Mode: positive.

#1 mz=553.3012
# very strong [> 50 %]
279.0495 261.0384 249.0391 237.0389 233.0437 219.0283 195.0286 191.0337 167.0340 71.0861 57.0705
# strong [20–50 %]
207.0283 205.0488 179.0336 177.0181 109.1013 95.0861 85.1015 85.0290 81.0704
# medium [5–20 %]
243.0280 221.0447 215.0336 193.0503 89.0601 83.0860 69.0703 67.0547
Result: Fragments with one fitting formula: 109.1013 C8H13+, 95.0861 C7H11+, 89.0601 C4H9O2+, 85.1015 C6H13+, 85.0290 C4H5O2+, 83.0860 C6H11+, 81.0704 C6H9+, 71.0861 C5H11+, 69.0703 C5H9+, 67.0547 C5H7+. Formula: undetermined. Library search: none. tR 6.8 min.

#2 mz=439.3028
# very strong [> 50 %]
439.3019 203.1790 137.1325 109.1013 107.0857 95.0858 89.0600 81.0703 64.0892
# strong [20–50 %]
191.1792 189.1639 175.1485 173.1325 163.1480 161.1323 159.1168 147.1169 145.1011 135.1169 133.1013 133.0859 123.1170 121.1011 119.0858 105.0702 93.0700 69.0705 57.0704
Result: Fragments with one fitting formula: 173.1325 C13H17+, 163.1480 C12H19+, 161.1323 C12H17+, 159.1168 C12H15+, 147.1169 C11H15+, 145.1011 C11H13+, 137.1325 C10H17+, 135.1169 C10H15+, 133.1013 C10H13+, 133.0859 C6H13O3+, 123.1170 C9H15+, 119.0858 C9H11+, 109.1013 C8H13+, 107.0857 C8H11+, 105.0702 C8H9+, 95.0858 C7H11+, 93.0700 C7H9+, 89.0600 C4H9O2+, 81.0703 C6H9+, 57.0704 C4H9+. Formula: undetermined. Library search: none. tR 7.6 min.

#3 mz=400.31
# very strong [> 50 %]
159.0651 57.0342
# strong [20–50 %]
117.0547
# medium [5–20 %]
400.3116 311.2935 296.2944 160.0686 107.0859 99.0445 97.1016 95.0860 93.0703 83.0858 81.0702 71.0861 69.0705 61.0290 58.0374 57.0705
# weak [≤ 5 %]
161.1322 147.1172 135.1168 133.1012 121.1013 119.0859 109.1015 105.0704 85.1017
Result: Fragments with one fitting formula: 159.0651 C7H11O4+, 117.0547 C5H9O3+, 107.0859 C8H11+, 99.0445 C5H7O2+, 97.1016 C7H13+, 95.0860 C7H11+, 93.0703 C7H9+, 83.0858 C6H11+, 81.0702 C6H9+, 71.0861 C5H11+. Formula: undetermined. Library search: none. tR 7.6 min.

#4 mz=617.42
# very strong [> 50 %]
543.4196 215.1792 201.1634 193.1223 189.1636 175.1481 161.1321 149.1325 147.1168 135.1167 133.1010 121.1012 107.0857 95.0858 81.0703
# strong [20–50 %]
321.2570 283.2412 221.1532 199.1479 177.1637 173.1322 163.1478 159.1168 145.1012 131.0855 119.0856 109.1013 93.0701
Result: Fragments with one fitting formula: 173.1322 C13H17+, 163.1478 C12H19+, 161.1321 C12H17+, 159.1168 C12H15+, 149.1325 C11H17+, 147.1168 C11H15+, 145.1012 C11H13+, 135.1167 C10H15+, 133.1010 C10H13+, 131.0855 C10H11+, 119.0856 C9H11+, 109.1013 C8H13+, 107.0857 C8H11+, 95.0858 C7H11+, 93.0701 C7H9+, 81.0703 C6H9+. Formula: undetermined. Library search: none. tR 7.6 min.

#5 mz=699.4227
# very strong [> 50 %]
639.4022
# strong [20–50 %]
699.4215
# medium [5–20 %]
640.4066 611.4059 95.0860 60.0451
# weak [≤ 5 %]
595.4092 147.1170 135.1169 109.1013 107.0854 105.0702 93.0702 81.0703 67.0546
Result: Fragments with one fitting formula: 95.0860 C7H11+. Formula: undetermined. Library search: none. tR 7.7 min.

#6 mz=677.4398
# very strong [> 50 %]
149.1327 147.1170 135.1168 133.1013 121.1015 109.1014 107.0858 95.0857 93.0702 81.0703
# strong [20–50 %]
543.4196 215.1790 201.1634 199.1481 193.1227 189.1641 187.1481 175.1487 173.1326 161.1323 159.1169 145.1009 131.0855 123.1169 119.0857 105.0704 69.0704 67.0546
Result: Fragments with one fitting formula: 173.1326 C13H17+, 161.1323 C12H17+, 159.1169 C12H15+, 149.1327 C11H17+, 147.1170 C11H15+, 145.1009 C11H13+, 135.1168 C10H15+, 133.1013 C10H13+, 131.0855 C10H11+, 123.1169 C9H15+, 119.0857 C9H11+, 109.1014 C8H13+, 107.0858 C8H11+, 105.0704 C8H9+, 95.0857 C7H11+, 93.0702 C7H9+, 81.0703 C6H9+, 69.0704 C5H9+, 67.0546 C5H7+. Formula: undetermined. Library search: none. tR 7.7 min.

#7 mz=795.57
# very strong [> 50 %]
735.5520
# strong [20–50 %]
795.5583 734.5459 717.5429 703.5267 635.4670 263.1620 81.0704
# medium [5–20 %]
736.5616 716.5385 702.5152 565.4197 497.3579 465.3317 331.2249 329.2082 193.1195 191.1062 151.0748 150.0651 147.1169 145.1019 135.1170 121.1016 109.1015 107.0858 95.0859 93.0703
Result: Fragments with one fitting formula: 147.1169 C11H15+, 135.1170 C10H15+, 109.1015 C8H13+, 107.0858 C8H11+, 95.0859 C7H11+, 93.0703 C7H9+, 81.0704 C6H9+. Formula: undetermined. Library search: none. tR 8.0 min.

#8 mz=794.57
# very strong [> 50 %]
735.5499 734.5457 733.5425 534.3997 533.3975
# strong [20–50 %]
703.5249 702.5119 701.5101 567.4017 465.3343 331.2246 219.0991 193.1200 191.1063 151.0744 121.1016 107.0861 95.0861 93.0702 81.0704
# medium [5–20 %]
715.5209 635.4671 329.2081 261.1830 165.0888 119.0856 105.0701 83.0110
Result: Fragments with one fitting formula: 119.0856 C9H11+, 107.0861 C8H11+, 105.0701 C8H9+, 95.0861 C7H11+, 93.0702 C7H9+, 81.0704 C6H9+. Formula: undetermined. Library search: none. tR 8.0 min.

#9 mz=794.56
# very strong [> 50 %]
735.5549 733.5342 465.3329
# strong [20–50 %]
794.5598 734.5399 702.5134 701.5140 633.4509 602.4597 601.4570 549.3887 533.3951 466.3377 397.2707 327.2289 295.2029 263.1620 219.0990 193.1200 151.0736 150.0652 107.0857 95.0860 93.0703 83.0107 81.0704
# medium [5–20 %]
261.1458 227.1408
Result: Fragments with one fitting formula: 107.0857 C8H11+, 95.0860 C7H11+, 93.0703 C7H9+, 81.0704 C6H9+. Formula: undetermined. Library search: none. tR 8.1 min.

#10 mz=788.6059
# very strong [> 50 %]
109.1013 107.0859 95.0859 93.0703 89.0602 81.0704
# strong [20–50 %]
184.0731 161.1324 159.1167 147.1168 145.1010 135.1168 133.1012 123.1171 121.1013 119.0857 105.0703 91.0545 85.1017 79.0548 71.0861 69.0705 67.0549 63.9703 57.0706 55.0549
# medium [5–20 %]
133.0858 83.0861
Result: Fragments with one fitting formula: 161.1324 C12H17+, 159.1167 C12H15+, 147.1168 C11H15+, 145.1010 C11H13+, 135.1168 C10H15+, 133.1012 C10H13+, 133.0858 C6H13O3+, 123.1171 C9H15+, 119.0857 C9H11+, 109.1013 C8H13+, 107.0859 C8H11+, 105.0703 C8H9+, 95.0859 C7H11+, 93.0703 C7H9+, 91.0545 C7H7+, 89.0602 C4H9O2+, 85.1017 C6H13+, 83.0861 C6H11+, 81.0704 C6H9+, 71.0861 C5H11+. Formula: undetermined. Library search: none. tR 8.1 min.

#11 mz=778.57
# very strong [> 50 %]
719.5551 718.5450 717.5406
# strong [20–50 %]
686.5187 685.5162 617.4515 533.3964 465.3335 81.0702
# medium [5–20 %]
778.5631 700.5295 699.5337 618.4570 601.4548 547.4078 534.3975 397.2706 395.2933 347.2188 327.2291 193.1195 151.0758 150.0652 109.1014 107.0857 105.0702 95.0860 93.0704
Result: Fragments with one fitting formula: 151.0758 C9H11O2+, 109.1014 C8H13+, 107.0857 C8H11+, 105.0702 C8H9+, 95.0860 C7H11+, 93.0704 C7H9+, 81.0702 C6H9+. Formula: undetermined. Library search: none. tR 8.2 min.

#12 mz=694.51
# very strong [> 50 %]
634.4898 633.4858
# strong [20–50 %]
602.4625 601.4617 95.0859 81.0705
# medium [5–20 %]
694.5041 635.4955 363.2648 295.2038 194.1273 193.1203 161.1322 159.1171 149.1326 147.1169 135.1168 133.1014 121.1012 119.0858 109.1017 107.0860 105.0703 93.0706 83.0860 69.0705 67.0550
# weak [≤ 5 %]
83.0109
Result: Likely formula C42H70O6 ([M+Na]+, ion C42H70NaO6+). Class: Prenol lipids. The selected precursor is its M+1 isotope peak. tR 8.2 min.

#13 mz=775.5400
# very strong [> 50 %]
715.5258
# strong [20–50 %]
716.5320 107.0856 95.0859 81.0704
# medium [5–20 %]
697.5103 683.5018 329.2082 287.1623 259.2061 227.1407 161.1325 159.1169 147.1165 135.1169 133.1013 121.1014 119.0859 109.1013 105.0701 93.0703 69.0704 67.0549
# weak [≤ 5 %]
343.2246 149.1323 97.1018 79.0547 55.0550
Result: Fragments with one fitting formula: 161.1325 C12H17+, 159.1169 C12H15+, 147.1165 C11H15+, 135.1169 C10H15+, 133.1013 C10H13+, 119.0859 C9H11+, 109.1013 C8H13+, 107.0856 C8H11+, 105.0701 C8H9+, 95.0859 C7H11+, 93.0703 C7H9+, 81.0704 C6H9+, 69.0704 C5H9+. Formula: undetermined. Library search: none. tR 8.2 min.

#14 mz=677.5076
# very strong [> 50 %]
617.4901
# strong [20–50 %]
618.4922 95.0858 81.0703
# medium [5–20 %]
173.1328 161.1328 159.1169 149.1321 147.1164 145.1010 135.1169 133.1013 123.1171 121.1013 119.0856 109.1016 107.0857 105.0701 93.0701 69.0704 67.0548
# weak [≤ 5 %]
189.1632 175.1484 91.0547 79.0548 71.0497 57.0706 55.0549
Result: Fragments with one fitting formula: 173.1328 C13H17+, 161.1328 C12H17+, 159.1169 C12H15+, 149.1321 C11H17+, 145.1010 C11H13+, 135.1169 C10H15+, 133.1013 C10H13+, 123.1171 C9H15+, 119.0856 C9H11+, 109.1016 C8H13+, 107.0857 C8H11+, 105.0701 C8H9+, 95.0858 C7H11+, 93.0701 C7H9+, 81.0703 C6H9+, 69.0704 C5H9+, 67.0548 C5H7+. Formula: undetermined. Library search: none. tR 8.2 min.

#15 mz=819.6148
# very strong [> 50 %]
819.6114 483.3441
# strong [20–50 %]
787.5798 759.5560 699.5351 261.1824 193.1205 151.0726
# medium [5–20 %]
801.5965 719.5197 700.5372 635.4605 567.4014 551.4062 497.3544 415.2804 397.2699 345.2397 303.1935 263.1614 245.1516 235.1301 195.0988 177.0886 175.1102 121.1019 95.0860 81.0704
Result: Fragments with one fitting formula: 95.0860 C7H11+, 81.0704 C6H9+. Formula: undetermined. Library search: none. tR 8.3 min.

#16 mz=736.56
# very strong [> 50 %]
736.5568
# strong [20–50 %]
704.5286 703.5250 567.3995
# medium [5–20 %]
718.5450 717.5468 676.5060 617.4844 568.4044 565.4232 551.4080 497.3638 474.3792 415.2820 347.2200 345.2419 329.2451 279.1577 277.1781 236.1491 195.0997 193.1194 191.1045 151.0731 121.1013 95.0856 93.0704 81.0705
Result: Fragments with one fitting formula: 95.0856 C7H11+, 93.0704 C7H9+, 81.0705 C6H9+. Formula: undetermined. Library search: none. tR 8.3 min.

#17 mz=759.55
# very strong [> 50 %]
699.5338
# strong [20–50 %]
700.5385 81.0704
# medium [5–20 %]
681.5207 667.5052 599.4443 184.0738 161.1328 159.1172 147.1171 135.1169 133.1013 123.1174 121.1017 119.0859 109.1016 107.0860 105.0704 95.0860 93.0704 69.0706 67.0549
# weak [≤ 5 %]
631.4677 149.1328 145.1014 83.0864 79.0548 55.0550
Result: Fragments with one fitting formula: 161.1328 C12H17+, 159.1172 C12H15+, 147.1171 C11H15+, 135.1169 C10H15+, 133.1013 C10H13+, 123.1174 C9H15+, 119.0859 C9H11+, 109.1016 C8H13+, 107.0860 C8H11+, 105.0704 C8H9+, 95.0860 C7H11+, 93.0704 C7H9+, 81.0704 C6H9+. Formula: undetermined. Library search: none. tR 8.4 min.

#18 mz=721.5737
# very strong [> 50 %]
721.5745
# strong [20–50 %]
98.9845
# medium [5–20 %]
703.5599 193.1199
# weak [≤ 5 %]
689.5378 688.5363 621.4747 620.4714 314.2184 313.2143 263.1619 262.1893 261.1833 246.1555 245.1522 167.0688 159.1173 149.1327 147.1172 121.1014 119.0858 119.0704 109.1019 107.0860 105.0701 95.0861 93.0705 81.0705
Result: Fragments with one fitting formula: 159.1173 C12H15+, 147.1172 C11H15+, 107.0860 C8H11+, 105.0701 C8H9+, 95.0861 C7H11+, 93.0705 C7H9+. Formula: undetermined. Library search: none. tR 8.4 min.

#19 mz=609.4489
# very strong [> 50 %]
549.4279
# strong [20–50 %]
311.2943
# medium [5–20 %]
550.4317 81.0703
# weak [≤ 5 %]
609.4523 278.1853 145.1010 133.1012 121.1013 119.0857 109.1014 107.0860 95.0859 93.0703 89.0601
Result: Fragments with one fitting formula: 81.0703 C6H9+. Formula: undetermined. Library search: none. tR 8.4 min.

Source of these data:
Organism or sample type: Euphorbiaceae
Instrument: Q-Exactive Plus
Preparation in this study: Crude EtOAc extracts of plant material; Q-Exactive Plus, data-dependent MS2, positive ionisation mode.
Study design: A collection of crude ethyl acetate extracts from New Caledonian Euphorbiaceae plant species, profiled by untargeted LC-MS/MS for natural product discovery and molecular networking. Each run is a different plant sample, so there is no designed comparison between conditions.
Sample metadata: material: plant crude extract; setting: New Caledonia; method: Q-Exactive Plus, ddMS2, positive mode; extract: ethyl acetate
Data set: New Caledonian Euphorbiaceae part1
MassIVE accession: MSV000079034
